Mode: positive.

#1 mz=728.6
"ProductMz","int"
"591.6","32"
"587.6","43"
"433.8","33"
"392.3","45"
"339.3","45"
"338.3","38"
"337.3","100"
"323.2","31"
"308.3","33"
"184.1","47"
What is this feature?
Best ion formula, uncertain: C41H79NO7P+. RT 490 s.

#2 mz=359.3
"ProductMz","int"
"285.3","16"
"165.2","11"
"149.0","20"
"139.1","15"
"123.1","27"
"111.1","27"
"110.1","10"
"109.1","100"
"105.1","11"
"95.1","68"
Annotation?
Best ion formula, uncertain: C21H43O4+. Estimated probability 0.57. RT 496 s.

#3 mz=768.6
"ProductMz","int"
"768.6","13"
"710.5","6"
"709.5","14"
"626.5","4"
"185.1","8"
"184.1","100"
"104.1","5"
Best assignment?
A weak lead: PC O-36:4, C44H82NO7P, [M+H]+. A better scan would help confirm this. Estimated probability 0.55. RT 520 s.

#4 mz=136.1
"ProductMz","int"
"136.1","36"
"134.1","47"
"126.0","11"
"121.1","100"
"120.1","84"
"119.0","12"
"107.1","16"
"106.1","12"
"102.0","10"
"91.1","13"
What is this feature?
Composition C9H14N+; not identified further. RT 521 s.

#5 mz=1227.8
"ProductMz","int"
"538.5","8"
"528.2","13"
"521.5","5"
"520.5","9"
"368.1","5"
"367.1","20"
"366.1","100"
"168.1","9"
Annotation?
Best ion formula, uncertain: C60H111N2O23+. Estimated probability 0.58. RT 524 s.
Chance of each structure for C60H110N2O23 [M+H]+: GA1 d18:1/16:0, CCCCCCCCCCCCCC=CC(O)C(COC1OC(CO)C(OC2OC(CO)C(OC3OC(CO)C(O)C(OC4OC(CO)C(O)C(O)C4O)C3NC(C)=O)C(O)C2O)C(O)C1O)NC(=O)CCCCCCCCCCCCCCC, p=0.07 | Gb4Cer d18:1/16:0, CCCCCCCCCCCCCC=CC(O)C(COC1OC(CO)C(OC2OC(CO)C(OC3OC(CO)C(O)C(OC4OC(CO)C(O)C(O)C4NC(C)=O)C3O)C(O)C2O)C(O)C1O)NC(=O)CCCCCCCCCCCCCCC, p=0.06 | GA1 d18:0/28:5, CCCCCCC=CCCCCCCCC(=O)NC(COC1OC(CO)C(OC2OC(CO)C(OC3OC(CO)C(O)C(OC4OC(CO)C(O)C(O)C4O)C3NC(C)=O)C(O)C2O)C(O)C1O)C(O)CCCCCCCCCCCCCCC, p=0.06 | GA1 d18:0/32:6, CCCCCCCCCC=CCCCCC(=O)NC(COC1OC(CO)C(OC2OC(CO)C(OC3OC(CO)C(O)C(OC4OC(CO)C(O)C(O)C4O)C3NC(C)=O)C(O)C2O)C(O)C1O)C(O)CCCCCCCCCCCCCCC, p=0.05 | GA1 d20:0/14:1, CCCCC=CCCCCCCCC(=O)NC(COC1OC(CO)C(OC2OC(CO)C(OC3OC(CO)C(O)C(OC4OC(CO)C(O)C(O)C4O)C3NC(C)=O)C(O)C2O)C(O)C1O)C(O)CCCCCCCCCCCCCCCCC, p=0.05 | something else, p=0.71

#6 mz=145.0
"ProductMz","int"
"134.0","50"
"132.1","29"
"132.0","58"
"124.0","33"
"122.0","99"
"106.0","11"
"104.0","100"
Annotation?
Reads as inorganic or metal-containing ion. Estimated probability 0.80. RT 550 s.

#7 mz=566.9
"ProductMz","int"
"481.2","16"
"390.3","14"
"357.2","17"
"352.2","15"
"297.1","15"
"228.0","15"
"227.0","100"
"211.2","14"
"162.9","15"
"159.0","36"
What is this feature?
Reads as salt cluster ion (C8O8F12Na5+). A better scan would help confirm this. Estimated probability 0.83. RT 569 s.

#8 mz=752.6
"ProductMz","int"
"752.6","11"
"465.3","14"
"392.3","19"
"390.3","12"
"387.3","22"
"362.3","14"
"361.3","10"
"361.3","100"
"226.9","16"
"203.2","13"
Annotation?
Best ion formula, uncertain: C43H79NO7P+. RT 571 s.

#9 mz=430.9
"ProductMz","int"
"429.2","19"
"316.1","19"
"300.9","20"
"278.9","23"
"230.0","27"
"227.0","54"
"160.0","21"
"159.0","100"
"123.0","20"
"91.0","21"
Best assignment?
Reads as inorganic or metal-containing ion. A better scan would help confirm this. Estimated probability 0.76. RT 572 s.

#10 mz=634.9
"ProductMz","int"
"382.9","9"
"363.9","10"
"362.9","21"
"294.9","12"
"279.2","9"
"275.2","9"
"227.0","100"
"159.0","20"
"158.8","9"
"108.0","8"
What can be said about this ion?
Reads as inorganic or metal-containing ion. A better scan would help confirm this. Estimated probability 0.78. RT 578 s.

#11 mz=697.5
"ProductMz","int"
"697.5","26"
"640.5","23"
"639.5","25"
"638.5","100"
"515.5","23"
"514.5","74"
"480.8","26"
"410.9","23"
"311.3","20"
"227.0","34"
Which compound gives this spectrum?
Best ion formula, uncertain: C37H75N2NaO6P+. Another ion of the same compound would help confirm this. RT 580 s.

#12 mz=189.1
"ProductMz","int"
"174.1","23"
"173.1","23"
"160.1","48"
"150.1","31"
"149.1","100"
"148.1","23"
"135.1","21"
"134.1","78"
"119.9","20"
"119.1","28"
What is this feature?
Best ion formula, uncertain: C12H17N2+. A better scan would help confirm this. RT 581 s.

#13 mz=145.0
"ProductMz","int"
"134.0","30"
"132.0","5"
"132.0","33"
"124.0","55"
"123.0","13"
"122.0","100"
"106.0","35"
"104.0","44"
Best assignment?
Reads as inorganic or metal-containing ion. Estimated probability 0.80. RT 584 s.

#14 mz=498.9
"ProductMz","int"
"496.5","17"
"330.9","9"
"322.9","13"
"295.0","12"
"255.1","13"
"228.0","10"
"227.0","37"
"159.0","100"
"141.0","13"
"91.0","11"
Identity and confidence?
Reads as inorganic or metal-containing ion. Estimated probability 0.65. RT 593 s.

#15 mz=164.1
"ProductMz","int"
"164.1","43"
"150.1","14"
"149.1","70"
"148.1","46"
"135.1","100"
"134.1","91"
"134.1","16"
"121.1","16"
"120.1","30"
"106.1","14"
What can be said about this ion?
Composition C11H18N+; not identified further. A better scan would help confirm this. RT 593 s.

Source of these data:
Organism or sample type: Homo sapiens
Instrument: maXis
Method: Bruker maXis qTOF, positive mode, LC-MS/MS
Extract: ethyl acetate then methanol
Material: sputum
Clinical group: cystic fibrosis
Data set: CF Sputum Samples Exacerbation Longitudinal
